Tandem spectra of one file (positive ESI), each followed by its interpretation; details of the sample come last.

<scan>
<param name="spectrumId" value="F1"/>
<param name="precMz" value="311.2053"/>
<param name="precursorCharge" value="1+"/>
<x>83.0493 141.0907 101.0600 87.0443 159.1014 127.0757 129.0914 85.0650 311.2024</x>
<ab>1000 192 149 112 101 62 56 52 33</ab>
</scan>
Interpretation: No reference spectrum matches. No formula scored well. Low-mass fragments fit 141.0907 C8H13O2+, 129.0914 C7H13O2+, 127.0757 C7H11O2+, 101.0600 C5H9O2+, 87.0443 C4H7O2+, 85.0650 C5H9O+, 83.0493 C5H7O+. Observed at 0.4 min.

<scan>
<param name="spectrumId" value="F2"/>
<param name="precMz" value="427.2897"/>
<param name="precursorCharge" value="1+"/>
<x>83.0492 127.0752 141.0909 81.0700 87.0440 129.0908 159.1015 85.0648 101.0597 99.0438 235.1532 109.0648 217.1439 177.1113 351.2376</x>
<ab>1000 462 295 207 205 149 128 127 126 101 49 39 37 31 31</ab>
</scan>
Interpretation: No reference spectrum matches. No formula scored well. Low-mass fragments fit 159.1015 C8H15O3+, 141.0909 C8H13O2+, 129.0908 C7H13O2+, 127.0752 C7H11O2+, 101.0597 C5H9O2+, 99.0438 C5H7O2+, 87.0440 C4H7O2+, 85.0648 C5H9O+, 83.0492 C5H7O+, 81.0700 C6H9+. Observed at 0.5 min.

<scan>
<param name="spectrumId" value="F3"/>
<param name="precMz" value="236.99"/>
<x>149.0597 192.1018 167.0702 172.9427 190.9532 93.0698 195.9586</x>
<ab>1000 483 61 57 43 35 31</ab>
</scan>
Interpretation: Likely inorganic or metal-containing ion. This scan alone may not settle the call. Observed at 0.8 min.

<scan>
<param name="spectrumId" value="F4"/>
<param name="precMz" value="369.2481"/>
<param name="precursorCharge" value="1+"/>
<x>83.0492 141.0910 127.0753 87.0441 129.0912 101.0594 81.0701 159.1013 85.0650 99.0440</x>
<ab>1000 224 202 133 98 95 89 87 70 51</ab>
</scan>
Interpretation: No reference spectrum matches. No formula scored well. Low-mass fragments fit 159.1013 C8H15O3+, 141.0910 C8H13O2+, 129.0912 C7H13O2+, 127.0753 C7H11O2+, 101.0594 C5H9O2+, 99.0440 C5H7O2+, 87.0441 C4H7O2+, 85.0650 C5H9O+, 83.0492 C5H7O+, 81.0701 C6H9+. Observed at 1.0 min.

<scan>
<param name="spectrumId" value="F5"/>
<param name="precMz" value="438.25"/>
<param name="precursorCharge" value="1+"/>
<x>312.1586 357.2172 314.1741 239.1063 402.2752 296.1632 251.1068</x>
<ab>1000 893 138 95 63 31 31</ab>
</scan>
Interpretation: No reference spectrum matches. No formula scored well. Observed at 1.1 min.

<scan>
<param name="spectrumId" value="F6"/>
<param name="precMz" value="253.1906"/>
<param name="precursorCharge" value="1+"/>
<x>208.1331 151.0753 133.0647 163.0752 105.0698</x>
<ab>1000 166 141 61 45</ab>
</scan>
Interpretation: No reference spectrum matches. No formula scored well. Observed at 0.7 min.

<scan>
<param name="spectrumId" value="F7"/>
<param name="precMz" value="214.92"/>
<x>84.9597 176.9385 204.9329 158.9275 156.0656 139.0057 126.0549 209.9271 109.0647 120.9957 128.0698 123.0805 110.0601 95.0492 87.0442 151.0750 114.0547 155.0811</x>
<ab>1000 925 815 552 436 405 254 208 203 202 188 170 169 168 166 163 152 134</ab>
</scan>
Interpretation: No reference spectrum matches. No formula scored well. Observed at 0.8 min.

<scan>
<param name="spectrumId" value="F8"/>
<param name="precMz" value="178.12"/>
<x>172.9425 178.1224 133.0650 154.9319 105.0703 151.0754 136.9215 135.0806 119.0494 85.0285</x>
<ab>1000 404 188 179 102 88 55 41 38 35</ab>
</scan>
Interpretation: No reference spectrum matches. No formula scored well. Observed at 0.9 min.

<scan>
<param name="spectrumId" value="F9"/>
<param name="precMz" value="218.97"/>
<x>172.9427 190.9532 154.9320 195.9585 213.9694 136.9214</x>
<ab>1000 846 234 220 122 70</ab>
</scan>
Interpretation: Likely inorganic or metal-containing ion. Observed at 1.0 min.

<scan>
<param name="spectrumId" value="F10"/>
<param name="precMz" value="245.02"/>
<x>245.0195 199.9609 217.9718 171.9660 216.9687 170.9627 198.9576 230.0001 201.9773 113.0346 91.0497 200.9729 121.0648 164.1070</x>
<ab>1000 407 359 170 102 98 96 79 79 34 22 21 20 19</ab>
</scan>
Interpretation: Likely inorganic or metal-containing ion. Observed at 1.0 min.

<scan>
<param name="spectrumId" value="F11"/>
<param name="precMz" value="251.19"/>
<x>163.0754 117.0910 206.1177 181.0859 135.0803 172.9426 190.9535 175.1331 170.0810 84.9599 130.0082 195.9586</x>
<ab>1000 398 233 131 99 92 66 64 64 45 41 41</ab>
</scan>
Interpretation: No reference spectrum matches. No formula scored well. Observed at 0.8 min.

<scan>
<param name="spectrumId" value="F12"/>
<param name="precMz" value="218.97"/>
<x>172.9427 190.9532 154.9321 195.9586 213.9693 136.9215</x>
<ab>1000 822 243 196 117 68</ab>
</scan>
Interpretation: Likely inorganic or metal-containing ion. Observed at 0.7 min.

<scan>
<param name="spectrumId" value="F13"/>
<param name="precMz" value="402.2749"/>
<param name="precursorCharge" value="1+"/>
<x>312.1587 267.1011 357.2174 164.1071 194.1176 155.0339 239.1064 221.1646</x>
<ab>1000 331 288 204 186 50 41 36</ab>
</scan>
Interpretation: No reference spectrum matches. No formula scored well. Low-mass fragments fit 164.1071 C10H14NO+, 155.0339 C7H7O4+. Observed at 0.9 min.

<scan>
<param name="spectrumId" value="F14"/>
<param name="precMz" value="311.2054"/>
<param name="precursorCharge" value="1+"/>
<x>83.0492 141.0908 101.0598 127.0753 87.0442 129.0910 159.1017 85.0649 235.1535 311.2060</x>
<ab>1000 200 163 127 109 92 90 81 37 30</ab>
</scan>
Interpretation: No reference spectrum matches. No formula scored well. Low-mass fragments fit 141.0908 C8H13O2+, 129.0910 C7H13O2+, 127.0753 C7H11O2+, 101.0598 C5H9O2+, 87.0442 C4H7O2+, 85.0649 C5H9O+, 83.0492 C5H7O+. Observed at 0.5 min.

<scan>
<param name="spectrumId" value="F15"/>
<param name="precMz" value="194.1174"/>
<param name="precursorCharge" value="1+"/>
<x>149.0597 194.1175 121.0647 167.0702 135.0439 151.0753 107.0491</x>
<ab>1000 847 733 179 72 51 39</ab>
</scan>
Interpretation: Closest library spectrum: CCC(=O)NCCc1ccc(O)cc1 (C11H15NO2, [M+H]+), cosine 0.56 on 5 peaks; too weak to name it. No formula scored well. Low-mass fragments fit 121.0647 C8H9O+. Observed at 1.0 min.

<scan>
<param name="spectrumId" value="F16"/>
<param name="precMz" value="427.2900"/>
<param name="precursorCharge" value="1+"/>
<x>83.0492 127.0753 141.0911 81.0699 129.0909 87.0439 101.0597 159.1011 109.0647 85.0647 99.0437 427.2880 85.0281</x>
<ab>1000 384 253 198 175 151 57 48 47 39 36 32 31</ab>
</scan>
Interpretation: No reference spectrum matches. No formula scored well. Low-mass fragments fit 141.0911 C8H13O2+, 129.0909 C7H13O2+, 127.0753 C7H11O2+, 101.0597 C5H9O2+, 87.0439 C4H7O2+, 83.0492 C5H7O+, 81.0699 C6H9+. Observed at 0.8 min.

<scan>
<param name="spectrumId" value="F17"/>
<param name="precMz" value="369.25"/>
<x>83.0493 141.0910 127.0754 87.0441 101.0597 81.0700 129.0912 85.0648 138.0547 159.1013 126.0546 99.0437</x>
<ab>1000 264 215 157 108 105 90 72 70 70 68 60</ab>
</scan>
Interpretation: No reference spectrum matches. No formula scored well. Low-mass fragments fit 159.1013 C8H15O3+, 141.0910 C8H13O2+, 138.0547 C7H8NO2+, 129.0912 C7H13O2+, 127.0754 C7H11O2+, 126.0546 C6H8NO2+, 101.0597 C5H9O2+, 99.0437 C5H7O2+, 87.0441 C4H7O2+, 85.0648 C5H9O+, 83.0493 C5H7O+, 81.0700 C6H9+. Observed at 0.9 min.

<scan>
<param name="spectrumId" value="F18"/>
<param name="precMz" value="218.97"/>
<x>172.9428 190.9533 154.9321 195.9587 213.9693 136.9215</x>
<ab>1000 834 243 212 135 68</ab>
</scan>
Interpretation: Likely inorganic or metal-containing ion. Observed at 0.8 min.

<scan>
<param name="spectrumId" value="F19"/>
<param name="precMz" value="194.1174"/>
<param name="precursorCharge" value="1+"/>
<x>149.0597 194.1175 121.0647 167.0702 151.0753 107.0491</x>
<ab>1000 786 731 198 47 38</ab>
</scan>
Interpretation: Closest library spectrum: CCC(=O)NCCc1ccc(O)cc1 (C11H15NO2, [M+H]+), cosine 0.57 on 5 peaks; too weak to name it. No formula scored well. Low-mass fragments fit 121.0647 C8H9O+. Observed at 0.8 min.

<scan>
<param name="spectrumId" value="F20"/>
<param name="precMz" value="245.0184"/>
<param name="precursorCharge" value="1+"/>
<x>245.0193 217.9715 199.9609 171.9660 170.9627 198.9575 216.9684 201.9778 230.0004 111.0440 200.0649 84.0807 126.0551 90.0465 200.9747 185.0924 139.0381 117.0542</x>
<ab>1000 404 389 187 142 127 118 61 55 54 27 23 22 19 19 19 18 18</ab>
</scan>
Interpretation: Likely inorganic or metal-containing ion. Observed at 1.0 min.

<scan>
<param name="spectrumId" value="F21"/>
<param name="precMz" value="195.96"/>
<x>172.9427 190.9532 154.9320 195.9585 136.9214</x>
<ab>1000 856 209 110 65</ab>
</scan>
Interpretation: Likely inorganic or metal-containing ion. Observed at 0.7 min.

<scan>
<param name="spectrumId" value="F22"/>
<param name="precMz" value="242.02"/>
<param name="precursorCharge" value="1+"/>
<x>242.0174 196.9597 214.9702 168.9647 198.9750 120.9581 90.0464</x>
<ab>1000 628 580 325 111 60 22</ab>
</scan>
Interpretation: Likely inorganic or metal-containing ion. Observed at 0.9 min.

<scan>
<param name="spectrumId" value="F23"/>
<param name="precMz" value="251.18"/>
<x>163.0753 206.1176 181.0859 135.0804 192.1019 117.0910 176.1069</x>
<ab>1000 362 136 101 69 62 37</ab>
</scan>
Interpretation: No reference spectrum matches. No formula scored well. Low-mass fragments fit 117.0910 C6H13O2+. Observed at 1.0 min.

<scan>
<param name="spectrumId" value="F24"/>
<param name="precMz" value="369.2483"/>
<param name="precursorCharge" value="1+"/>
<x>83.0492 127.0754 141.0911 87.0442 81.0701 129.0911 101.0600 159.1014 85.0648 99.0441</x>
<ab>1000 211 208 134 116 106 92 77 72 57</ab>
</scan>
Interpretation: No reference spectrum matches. No formula scored well. Low-mass fragments fit 159.1014 C8H15O3+, 141.0911 C8H13O2+, 129.0911 C7H13O2+, 127.0754 C7H11O2+, 101.0600 C5H9O2+, 99.0441 C5H7O2+, 87.0442 C4H7O2+, 85.0648 C5H9O+, 83.0492 C5H7O+, 81.0701 C6H9+. Observed at 0.8 min.

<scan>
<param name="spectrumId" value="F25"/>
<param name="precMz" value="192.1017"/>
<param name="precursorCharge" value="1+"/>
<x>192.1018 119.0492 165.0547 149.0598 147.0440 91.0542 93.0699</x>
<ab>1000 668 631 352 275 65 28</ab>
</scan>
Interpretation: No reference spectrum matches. No formula scored well. Low-mass fragments fit 91.0542 C7H7+. Observed at 0.9 min.

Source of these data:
Source given for the study: environmental samples
Mass spectrometer: Q Exactive
Preparation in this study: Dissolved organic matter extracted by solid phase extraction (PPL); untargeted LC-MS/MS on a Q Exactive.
Extract: solid phase extraction PPL
Material: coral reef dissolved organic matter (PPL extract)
Setting: coral reef incubation experiment
Study: Coral reef DOM - REACTOME Hawaii 2017
MassIVE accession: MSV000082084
